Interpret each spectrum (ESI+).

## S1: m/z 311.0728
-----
73.028, 33 "C3H5O2+"
79.003, 33 "CH3O4+"
127.874, 37
149.021, 249 "C6H6NaO3+ (C6H10O5 lost)"
181.810, 36
185.042, 85 "C6H10NaO5+ (C6H6O3 lost)"
272.738, 35
297.860, 39
311.073, 1000 "precursor"
-----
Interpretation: Tentatively Cc1occc(=O)c1OC1OC(CO)C(O)C(O)C1O or a related isomer (C12H16O8, [M+Na]+). (p = 0.63). Retention 31 s.
Candidates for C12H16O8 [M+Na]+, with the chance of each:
  Cc1occc(=O)c1OC1OC(CO)C(O)C(O)C1O: 49%
  Glucosylisomaltol, CC(=O)c1occc1OC1OC(CO)C(O)C(O)C1O: 7%
  4-(beta-d-glucopyranosyloxy)-6-methyl-2h-pyran-2-one, Cc1cc(OC2OC(CO)C(O)C(O)C2O)cc(=O)o1: 5%
  something else: 39%

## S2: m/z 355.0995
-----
97.028, 145 "C5H5O2+"
136.062, 84
195.137, 54
205.047, 129 "C9H10NaO4+ (C5H10O5 lost)"
216.855, 59
337.897, 58
355.101, 1000 "precursor"
-----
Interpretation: Ion formula probably C14H20NaO9+. (p = 0.51). Retention 29 s.

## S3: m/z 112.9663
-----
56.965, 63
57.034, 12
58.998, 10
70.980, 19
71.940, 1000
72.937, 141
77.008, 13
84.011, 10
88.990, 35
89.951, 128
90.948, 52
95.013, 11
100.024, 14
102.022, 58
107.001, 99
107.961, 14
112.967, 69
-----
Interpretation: Likely inorganic or metal-containing ion. (p = 0.80). Retention 14 s.

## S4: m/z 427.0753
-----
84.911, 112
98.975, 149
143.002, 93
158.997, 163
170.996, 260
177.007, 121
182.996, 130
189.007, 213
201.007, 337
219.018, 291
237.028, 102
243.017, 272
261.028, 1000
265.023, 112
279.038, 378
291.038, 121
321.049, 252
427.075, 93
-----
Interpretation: Precursor loses C6H10O5 to 265.023. No formula scored well. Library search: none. Retention 17 s.

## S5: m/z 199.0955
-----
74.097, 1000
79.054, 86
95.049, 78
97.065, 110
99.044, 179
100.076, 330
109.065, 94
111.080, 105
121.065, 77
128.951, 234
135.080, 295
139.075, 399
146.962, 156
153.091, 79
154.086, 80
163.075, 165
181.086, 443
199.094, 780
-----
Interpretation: Precursor loses H2O to 181.086, 2 H2O to 163.075, C2H4O2 to 139.075, CH2O2 + H2O to 135.080. Fragments with one fitting formula: 154.086 C8H12NO2+, 139.075 C8H11O2+, 135.080 C9H11O+, 121.065 C8H9O+, 111.080 C7H11O+, 109.065 C7H9O+, 99.044 C5H7O2+, 97.065 C6H9O+, 95.049 C6H7O+, 79.054 C6H7+. No formula scored well. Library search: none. Retention 36 s.

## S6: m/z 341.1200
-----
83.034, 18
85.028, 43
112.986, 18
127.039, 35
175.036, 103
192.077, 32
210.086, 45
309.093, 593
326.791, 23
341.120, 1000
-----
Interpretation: Likely formula C14H22O8 ([M+Na]+, ion C14H22NaO8+). Retention 26 s.

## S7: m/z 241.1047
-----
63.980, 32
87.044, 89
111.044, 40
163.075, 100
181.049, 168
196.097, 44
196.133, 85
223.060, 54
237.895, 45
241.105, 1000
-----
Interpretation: Fragments with one fitting formula: 87.044 C4H7O2+. No formula scored well. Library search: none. Retention 33 s.

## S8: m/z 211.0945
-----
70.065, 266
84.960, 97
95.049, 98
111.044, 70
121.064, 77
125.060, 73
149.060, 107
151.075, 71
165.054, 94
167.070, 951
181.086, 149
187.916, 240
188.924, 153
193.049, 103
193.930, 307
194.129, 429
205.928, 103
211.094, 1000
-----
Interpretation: Fragments with one fitting formula: 125.060 C7H9O2+, 70.065 C4H8N+. Possible markers: 70.065 (proline immonium). No formula scored well. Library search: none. Retention 36 s.

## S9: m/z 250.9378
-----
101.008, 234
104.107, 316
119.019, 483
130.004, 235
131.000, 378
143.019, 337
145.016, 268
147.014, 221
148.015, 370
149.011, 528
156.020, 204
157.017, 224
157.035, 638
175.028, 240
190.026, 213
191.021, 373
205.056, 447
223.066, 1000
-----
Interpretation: Likely inorganic or metal-containing ion. A better scan would help confirm this. (p = 0.74). Retention 15 s.

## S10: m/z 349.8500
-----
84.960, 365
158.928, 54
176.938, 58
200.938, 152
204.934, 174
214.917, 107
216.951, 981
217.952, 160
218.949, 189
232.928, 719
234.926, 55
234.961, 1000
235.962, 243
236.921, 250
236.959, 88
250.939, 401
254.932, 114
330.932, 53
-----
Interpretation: Likely inorganic or metal-containing ion. (p = 0.80). Retention 14 s.

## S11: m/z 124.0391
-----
56.965, 8
67.054, 6
69.034, 6 "C4H5O+ (C2HNO lost)"
70.065, 11
77.008, 5
80.050, 99 "C5H6N+ (CO2 lost)"
81.053, 6
82.014, 8
95.049, 8
96.044, 63 "C5H6NO+ (CO lost)"
97.028, 26 "C5H5O2+ (HCN lost)"
100.024, 49
101.008, 12
101.025, 10
102.022, 6
118.035, 14
119.019, 31
124.039, 1000 "precursor"
-----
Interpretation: [M+H]+ of C6H5NO2; best candidate, uncertain: nicotinic acid, O=C(O)c1cccnc1. Likely class: Pyridines and derivatives. (p = 0.57). Retention 20 s.
Candidates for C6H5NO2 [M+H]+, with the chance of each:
  nicotinic acid, O=C(O)c1cccnc1: 57%
  Isonicotinic acid, O=C(O)c1ccncc1: 20%
  2-hydroxyazepin-4-one, O=c1cccnc(O)c1: 9%
  something else: 14%

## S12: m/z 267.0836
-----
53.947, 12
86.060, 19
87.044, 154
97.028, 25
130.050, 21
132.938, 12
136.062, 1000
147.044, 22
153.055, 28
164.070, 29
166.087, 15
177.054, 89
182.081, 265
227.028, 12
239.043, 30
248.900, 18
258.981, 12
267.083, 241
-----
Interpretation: Fragments with one fitting formula: 136.062 C5H6N5+, 87.044 C4H7O2+. Possible markers: 136.062 (protonated adenine). No formula scored well. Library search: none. Retention 27 s.

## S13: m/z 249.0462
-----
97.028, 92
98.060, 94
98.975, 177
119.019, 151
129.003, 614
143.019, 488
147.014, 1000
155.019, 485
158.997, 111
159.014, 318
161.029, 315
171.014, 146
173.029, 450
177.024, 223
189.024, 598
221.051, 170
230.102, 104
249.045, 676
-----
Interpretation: Precursor loses CO to 221.051. No formula scored well. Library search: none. Retention 18 s.

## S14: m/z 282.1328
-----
87.044, 389 "C4H7O2+ (C10H13NO3 lost)"
146.060, 21
164.070, 27 "C9H10NO2+ (C5H10O3 lost)"
178.086, 304 "C10H12NO2+ (C4H8O3 lost)"
196.097, 528 "C10H14NO3+ (C4H6O2 lost)"
197.100, 16
208.882, 14
226.894, 16
264.874, 21
282.133, 1000 "precursor"
-----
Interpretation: [M+H]+ of C14H19NO5; best candidate, uncertain: Sanfetrinem, COC1CCCC2C1=C(C(=O)O)N1C(=O)C(C(C)O)C21. (p = 0.52). Retention 36 s.
Candidates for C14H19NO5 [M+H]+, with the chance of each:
  Sanfetrinem, COC1CCCC2C1=C(C(=O)O)N1C(=O)C(C(C)O)C21: 52%
  COC1CCC2C(=C(C(=O)O)N3C(=O)C(C(C)O)C23)C1: 8%
  something else: 40%

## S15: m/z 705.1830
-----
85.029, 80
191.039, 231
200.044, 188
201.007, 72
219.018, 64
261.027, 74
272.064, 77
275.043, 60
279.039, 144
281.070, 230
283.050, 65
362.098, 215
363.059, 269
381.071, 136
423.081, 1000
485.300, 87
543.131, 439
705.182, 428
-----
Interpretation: Precursor loses C6H10O5 to 543.131. Fragments with one fitting formula: 85.029 C4H5O2+. No formula scored well. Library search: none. Retention 16 s.

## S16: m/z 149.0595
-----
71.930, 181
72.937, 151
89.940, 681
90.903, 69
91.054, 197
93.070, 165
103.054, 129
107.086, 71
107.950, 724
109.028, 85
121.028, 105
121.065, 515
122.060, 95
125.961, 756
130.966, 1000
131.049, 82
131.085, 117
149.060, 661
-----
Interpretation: Ion formula probably C9H9O2+. Retention 28 s.

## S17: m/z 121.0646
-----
53.039, 69 "C4H5+ (C4H4O lost)"
55.018, 32 "C3H3O+ (C5H6 lost)"
62.929, 25
65.039, 25 "C5H5+ (C3H4O lost)"
79.054, 40 "C6H7+ (C2H2O lost)"
81.034, 12 "C5H5O+ (C3H4 lost)"
84.960, 205
91.054, 170 "C7H7+ (CH2O lost)"
93.070, 170 "C7H9+ (CO lost)"
95.049, 12 "C6H7O+ (C2H2 lost)"
97.007, 54
102.091, 10
102.970, 34
103.054, 60 "C8H7+ (H2O lost)"
105.070, 30
111.044, 10
116.966, 12
121.065, 1000 "precursor"
-----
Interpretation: The ion is C8H9O+. (p = 1.00). Retention 39 s.

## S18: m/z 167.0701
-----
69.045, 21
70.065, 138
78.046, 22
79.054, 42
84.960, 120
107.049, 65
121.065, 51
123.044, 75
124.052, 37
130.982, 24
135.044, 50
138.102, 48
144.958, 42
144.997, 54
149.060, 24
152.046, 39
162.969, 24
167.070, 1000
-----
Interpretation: Precursor loses H2O to 149.060, CH4O to 135.044, CH2O2 to 121.065, C2H4O2 to 107.049. Fragments with one fitting formula: 123.044 C7H7O2+, 121.065 C8H9O+, 107.049 C7H7O+, 79.054 C6H7+. No formula scored well. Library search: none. Retention 25 s.

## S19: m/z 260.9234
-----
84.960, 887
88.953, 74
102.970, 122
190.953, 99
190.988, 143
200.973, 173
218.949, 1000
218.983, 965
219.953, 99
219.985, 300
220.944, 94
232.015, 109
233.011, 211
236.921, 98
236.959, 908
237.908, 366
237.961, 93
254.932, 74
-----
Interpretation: Likely inorganic or metal-containing ion. (p = 0.80). Retention 13 s.

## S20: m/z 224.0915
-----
70.065, 83 "C4H8N+ (C7H6O4 lost)"
84.045, 47 "C4H6NO+ (C7H8O3 lost)"
87.044, 1000 "C4H7O2+ (C7H7NO2 lost)"
88.047, 16
120.081, 78 "C8H10N+ (C3H4O4 lost)"
123.044, 15
137.034, 18
138.055, 915 "C7H8NO2+ (C4H6O2 lost)"
138.091, 190 "C8H12NO+ (C3H2O3 lost)"
139.059, 31
154.061, 15
165.054, 65 "C9H9O3+ (C2H5NO lost)"
178.072, 78
180.041, 15
183.969, 14
192.089, 45
206.092, 51
224.091, 770 "precursor"
-----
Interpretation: Likely formula C11H13NO4 ([M+H]+, ion C11H14NO4+). (p = 0.84). Retention 24 s.

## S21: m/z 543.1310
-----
181.018, 41
187.018, 15
190.024, 18
196.023, 16
202.024, 19
211.029, 45
232.034, 88
245.051, 45 "C6H13O10+"
262.043, 14
270.033, 37
291.037, 15
321.049, 20
342.057, 18
363.069, 20 "C12H20KO10+ (C6H12O6 lost)"
381.079, 235 "C12H22KO11+ (C6H10O5 lost)"
402.075, 18
485.302, 37
543.132, 1000 "precursor"
-----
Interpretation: Likely formula C18H32O16 ([M+K]+, ion C18H32KO16+). A better scan would help confirm this. (p = 0.79). Retention 16 s.
Candidates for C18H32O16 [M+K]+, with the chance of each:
  Melezitose, OCC1OC(OC2C(O)C(CO)OC2(CO)OC2OC(CO)C(O)C(O)C2O)C(O)C(O)C1O: 38%
  something else: 62%

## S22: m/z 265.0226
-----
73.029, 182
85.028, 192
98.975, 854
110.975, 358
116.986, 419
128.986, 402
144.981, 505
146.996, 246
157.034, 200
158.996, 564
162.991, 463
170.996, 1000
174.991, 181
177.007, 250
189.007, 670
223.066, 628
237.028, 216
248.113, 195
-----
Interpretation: Probably not a sample metabolite as such: calcium adduct ion, CaC7H13O8+. (p = 0.97). Retention 18 s.

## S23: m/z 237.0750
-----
55.018, 76 "C3H3O+ (C9H10O4 lost)"
70.066, 43
73.029, 70 "C3H5O2+ (C9H8O3 lost)"
87.044, 310 "C4H7O2+ (C8H6O3 lost)"
122.060, 61
131.049, 99 "C9H7O+ (C3H6O4 lost)"
147.044, 220 "C9H7O2+ (C3H6O3 lost)"
150.055, 167
159.044, 191 "C10H7O2+ (C2H6O3 lost)"
164.070, 65
173.012, 196
177.054, 1000 "C10H9O3+ (C2H4O2 lost)"
179.070, 46 "C10H11O3+ (C2H2O2 lost)"
188.032, 56
191.022, 82
191.070, 79 "C11H11O3+ (CH2O2 lost)"
219.065, 413 "C12H11O4+ (H2O lost)"
237.075, 194 "precursor"
-----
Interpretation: Likely formula C12H12O5 ([M+H]+, ion C12H13O5+). (p = 0.86). Retention 30 s.

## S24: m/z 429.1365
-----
69.034, 14 "C4H5O+"
119.879, 14
132.958, 15
135.005, 80 "C5H4NaO3+"
136.062, 28
158.974, 15
185.042, 33 "C6H10NaO5+"
203.053, 86 "C6H12NaO6+"
205.047, 195 "C9H10NaO4+"
248.115, 21
255.016, 125
266.077, 21
267.084, 207 "C11H16NaO6+ (C6H10O5 lost)"
280.011, 14
308.973, 14
317.083, 234 "C11H18NaO9+ (C6H8O2 lost)"
348.029, 14
429.137, 1000 "precursor"
-----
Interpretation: Ion formula probably C17H26NaO11+. (p = 0.80). Retention 22 s.

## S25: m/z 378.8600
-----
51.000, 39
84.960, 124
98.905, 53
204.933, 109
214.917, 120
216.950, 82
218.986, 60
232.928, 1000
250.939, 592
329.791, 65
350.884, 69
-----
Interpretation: Likely inorganic or metal-containing ion. (p = 0.80). Retention 13 s.

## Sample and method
Acquired on: Q Exactive
Preparation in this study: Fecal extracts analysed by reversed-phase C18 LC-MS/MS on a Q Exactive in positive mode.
Run type: medium control
Study: ONR Primary - Rat - fecal
